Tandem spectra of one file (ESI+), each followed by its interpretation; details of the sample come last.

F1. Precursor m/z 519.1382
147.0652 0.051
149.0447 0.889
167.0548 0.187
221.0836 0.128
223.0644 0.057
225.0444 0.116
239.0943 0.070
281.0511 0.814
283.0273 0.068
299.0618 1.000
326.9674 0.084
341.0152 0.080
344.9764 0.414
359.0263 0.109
Low-mass fragments fit 149.0447 C5H9O5+, 147.0652 C6H11O4+. Retention 23.8 min.

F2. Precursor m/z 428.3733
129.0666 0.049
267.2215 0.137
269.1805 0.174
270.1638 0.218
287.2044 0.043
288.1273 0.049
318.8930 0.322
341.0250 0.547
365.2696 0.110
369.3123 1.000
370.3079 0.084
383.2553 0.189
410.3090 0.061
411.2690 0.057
Tentative composition C25H50NO4+. This scan alone may not settle the call. Some main peaks are unassigned, so the spectrum may be mixed. Retention 23.2 min.

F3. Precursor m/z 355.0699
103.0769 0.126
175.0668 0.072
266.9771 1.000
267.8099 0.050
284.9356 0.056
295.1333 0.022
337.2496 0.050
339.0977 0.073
Reads as siloxane background ion. This scan alone may not settle the call. Retention 24.2 min.

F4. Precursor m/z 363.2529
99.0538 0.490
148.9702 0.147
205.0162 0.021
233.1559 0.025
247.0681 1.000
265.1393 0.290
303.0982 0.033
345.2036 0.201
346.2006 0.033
The ion is C22H35O4+. This scan alone may not settle the call. Some main peaks are unassigned, so the spectrum may be mixed. Retention 24.6 min.

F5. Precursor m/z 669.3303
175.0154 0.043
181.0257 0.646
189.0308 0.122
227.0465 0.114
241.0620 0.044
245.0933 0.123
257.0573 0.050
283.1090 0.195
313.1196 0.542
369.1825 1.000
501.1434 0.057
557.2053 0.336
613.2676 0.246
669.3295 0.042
Neutral losses: C4H8 to 613.2676. Ranked ion formulas (unconfirmed): C41H46N2NaO5+ (100% of fragment height). Retention 22.3 min.

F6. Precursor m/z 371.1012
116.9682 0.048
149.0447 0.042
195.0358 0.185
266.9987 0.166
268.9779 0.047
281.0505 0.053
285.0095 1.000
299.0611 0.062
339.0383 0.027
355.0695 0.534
Reads as siloxane background ion. Retention 24.1 min.

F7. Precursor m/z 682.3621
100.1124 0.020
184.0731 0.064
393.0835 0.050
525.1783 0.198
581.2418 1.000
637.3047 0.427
Neutral losses: C2H7N to 637.3047. Ranked ion formulas (unconfirmed): C35H56NO10S+ (88% of fragment height). Retention 22.5 min.

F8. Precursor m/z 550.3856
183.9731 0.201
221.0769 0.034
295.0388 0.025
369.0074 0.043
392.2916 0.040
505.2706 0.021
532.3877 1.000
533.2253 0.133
Tentative composition C28H57NO7P+. Some main peaks are unassigned, so the spectrum may be mixed. Retention 23.4 min.

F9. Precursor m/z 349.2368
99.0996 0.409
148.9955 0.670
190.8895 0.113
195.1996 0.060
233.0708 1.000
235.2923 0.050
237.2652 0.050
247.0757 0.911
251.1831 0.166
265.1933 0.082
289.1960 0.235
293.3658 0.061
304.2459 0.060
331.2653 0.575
The ion is C21H33O4+. This scan alone may not settle the call. Some main peaks are unassigned, so the spectrum may be mixed. Retention 23.0 min.

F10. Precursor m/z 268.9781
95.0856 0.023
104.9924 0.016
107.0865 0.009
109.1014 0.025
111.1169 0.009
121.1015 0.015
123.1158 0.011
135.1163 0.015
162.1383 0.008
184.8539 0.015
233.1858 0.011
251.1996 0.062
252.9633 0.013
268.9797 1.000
Unassigned. Retention 23.7 min.

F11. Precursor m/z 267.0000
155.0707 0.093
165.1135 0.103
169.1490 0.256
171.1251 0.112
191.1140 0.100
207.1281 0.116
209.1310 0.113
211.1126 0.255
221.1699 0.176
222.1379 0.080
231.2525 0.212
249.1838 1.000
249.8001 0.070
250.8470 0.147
Reads as inorganic or metal-containing ion. This scan alone may not settle the call. Retention 23.8 min.

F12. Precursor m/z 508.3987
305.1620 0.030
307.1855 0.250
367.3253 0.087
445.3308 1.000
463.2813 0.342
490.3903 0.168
Tentative composition C30H54NO5+. This scan alone may not settle the call. Retention 23.5 min.
Peak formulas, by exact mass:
  490.3903: C30H52NO4+ (loss of H2O)
  445.3308: C28H45O4+ (loss of C2H9NO)

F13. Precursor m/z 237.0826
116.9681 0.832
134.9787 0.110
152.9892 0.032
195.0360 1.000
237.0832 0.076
Probably not a sample metabolite as such: calcium adduct ion, CaC8H21O3S+. Retention 22.2 min.

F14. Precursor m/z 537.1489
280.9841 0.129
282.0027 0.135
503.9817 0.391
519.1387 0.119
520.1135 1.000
Reads as siloxane background ion. This scan alone may not settle the call. Retention 24.2 min.

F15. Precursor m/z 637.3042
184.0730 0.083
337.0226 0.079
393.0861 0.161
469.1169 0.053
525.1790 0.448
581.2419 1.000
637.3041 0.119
Neutral losses: C4H8 to 581.2419. Ranked ion formulas (unconfirmed): C28H46N4NaO11+ (100% of fragment height). Retention 23.4 min.

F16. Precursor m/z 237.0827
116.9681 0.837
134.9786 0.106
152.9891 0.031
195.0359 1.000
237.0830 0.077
Probably not a sample metabolite as such: calcium adduct ion, CaC8H21O3S+. Retention 24.4 min.

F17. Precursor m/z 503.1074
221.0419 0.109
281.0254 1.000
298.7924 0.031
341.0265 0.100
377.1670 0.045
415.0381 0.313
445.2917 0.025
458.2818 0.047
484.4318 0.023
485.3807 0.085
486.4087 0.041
Reads as siloxane background ion. This scan alone may not settle the call. Retention 24.2 min.

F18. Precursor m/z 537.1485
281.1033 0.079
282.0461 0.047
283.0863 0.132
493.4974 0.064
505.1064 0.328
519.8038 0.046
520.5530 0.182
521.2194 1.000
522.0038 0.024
Reads as siloxane background ion. This scan alone may not settle the call. Retention 23.8 min.

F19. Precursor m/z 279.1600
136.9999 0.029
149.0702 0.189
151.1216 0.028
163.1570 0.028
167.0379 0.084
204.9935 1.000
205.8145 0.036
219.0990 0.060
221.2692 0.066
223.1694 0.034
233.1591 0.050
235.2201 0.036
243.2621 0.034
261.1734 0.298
The ion is C16H23O4+. This scan alone may not settle the call. Some main peaks are unassigned, so the spectrum may be mixed. Retention 22.7 min.

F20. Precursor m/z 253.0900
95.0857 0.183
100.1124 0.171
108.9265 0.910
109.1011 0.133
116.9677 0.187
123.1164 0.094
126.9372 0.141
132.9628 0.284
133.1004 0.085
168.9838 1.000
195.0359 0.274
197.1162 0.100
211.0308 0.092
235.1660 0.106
Low-mass fragments fit 123.1164 C9H15+, 109.1011 C8H13+, 95.0857 C7H11+. Retention 22.2 min.

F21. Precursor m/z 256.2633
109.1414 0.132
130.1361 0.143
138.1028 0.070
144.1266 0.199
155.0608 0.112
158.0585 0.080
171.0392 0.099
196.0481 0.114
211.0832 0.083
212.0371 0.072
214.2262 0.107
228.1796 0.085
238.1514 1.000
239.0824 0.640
Tentative composition C16H34NO+. This scan alone may not settle the call. Some main peaks are unassigned, so the spectrum may be mixed. Retention 22.2 min.

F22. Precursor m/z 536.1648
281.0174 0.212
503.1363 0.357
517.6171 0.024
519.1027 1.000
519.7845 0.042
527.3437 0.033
Reads as siloxane background ion. This scan alone may not settle the call. Retention 23.2 min.

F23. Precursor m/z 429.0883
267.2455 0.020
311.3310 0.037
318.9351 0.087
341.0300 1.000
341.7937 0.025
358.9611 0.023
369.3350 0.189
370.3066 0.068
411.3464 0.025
Reads as siloxane background ion. This scan alone may not settle the call. Retention 24.2 min.

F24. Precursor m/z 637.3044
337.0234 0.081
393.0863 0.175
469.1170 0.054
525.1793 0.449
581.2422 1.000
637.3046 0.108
[M+H]+ of C33H50O8P2; best candidate, uncertain: CC(C)(C)c1ccc(OP2(=O)OCC3(CO2)COP(=O)(Oc2ccc(C(C)(C)C)cc2C(C)(C)C)OC3)c(C(C)(C)C)c1. This scan alone may not settle the call. Retention 22.4 min.
Peak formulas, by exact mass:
  637.3046: C33H51O8P2+ precursor
  581.2422: C29H43O8P2+ (loss of C4H8)
  525.1793: C25H35O8P2+ (loss of C8H16)
  469.1170: C21H27O8P2+ (loss of C12H24)
  393.0863: C15H23O8P2+
  337.0234: C11H15O8P2+
Ranked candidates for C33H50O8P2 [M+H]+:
  CC(C)(C)c1ccc(OP2(=O)OCC3(CO2)COP(=O)(Oc2ccc(C(C)(C)C)cc2C(C)(C)C)OC3)c(C(C)(C)C)c1 0.57
  other 0.43

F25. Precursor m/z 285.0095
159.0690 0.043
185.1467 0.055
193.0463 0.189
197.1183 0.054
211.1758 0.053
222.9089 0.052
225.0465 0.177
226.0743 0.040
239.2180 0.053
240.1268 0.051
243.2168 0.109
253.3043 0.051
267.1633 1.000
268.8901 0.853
Reads as inorganic or metal-containing ion. This scan alone may not settle the call. Retention 23.9 min.

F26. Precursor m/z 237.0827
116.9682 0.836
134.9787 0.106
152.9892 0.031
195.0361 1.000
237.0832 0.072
Probably not a sample metabolite as such: calcium adduct ion, CaC8H21O3S+. Retention 23.2 min.

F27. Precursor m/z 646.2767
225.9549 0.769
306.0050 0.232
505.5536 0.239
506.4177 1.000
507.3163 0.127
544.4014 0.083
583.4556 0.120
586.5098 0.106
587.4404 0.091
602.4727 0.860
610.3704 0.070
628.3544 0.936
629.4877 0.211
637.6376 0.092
Tentative composition C32H44N3O9S+. This scan alone may not settle the call. Some main peaks are unassigned, so the spectrum may be mixed. Retention 22.7 min.

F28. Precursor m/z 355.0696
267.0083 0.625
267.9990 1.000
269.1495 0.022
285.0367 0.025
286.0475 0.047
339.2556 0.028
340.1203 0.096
Reads as siloxane background ion. This scan alone may not settle the call. Retention 23.8 min.

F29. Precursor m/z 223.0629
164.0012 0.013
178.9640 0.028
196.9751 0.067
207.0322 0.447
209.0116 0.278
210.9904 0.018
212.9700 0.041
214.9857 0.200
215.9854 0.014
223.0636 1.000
Reads as siloxane background ion. Retention 23.8 min.

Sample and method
Organism: Mus musculus
Instrument: LTQ Orbitrap Velos
Preparation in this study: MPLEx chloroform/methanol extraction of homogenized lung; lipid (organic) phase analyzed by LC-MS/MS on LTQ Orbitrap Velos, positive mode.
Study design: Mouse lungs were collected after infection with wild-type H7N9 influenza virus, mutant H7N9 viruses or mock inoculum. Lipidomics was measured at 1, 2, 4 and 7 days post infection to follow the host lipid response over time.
Sample metadata: method: lipidomics LC-MS/MS positive mode, LTQ Orbitrap Velos; material: lung; time: 2 days
Project: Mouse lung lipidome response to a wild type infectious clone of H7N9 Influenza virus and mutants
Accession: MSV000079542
